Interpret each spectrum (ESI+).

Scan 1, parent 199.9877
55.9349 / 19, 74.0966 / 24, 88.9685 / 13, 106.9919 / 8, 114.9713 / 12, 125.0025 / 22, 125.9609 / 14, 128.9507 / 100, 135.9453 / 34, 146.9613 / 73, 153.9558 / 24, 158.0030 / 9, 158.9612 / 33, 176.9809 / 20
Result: Reads as inorganic or metal-containing ion. RT = 2.7 min

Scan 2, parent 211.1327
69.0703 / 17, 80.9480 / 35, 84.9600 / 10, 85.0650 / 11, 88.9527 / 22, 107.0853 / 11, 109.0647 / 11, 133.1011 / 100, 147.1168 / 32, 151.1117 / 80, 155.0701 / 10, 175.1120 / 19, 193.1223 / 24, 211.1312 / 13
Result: Losses from the precursor: H2O to 193.1223, 2 H2O to 175.1120, C2H4O2 to 151.1117, CH2O2 + H2O to 147.1168. [M+H]+ of C12H18O3; best candidate, uncertain: Jasmonic acid, CCC=CCC1C(=O)CCC1CC(=O)O. RT = 2.7 min.
Ranked candidates for C12H18O3 [M+H]+: Jasmonic acid, CCC=CCC1C(=O)CCC1CC(=O)O, p=66% | CC1=CC(CC(=O)O)C2CC1OC2(C)C, p=3% | Botryosphaerinone, CCC=CCC1CC(=O)CC1CC(=O)O, p=3% | not listed, p=28%

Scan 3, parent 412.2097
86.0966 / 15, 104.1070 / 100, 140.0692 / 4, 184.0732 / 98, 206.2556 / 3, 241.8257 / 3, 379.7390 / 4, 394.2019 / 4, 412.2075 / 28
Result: Tentatively the lipid LPC 9:1;O (C17H34NO8P, [M+H]+). RT = 2.7 min
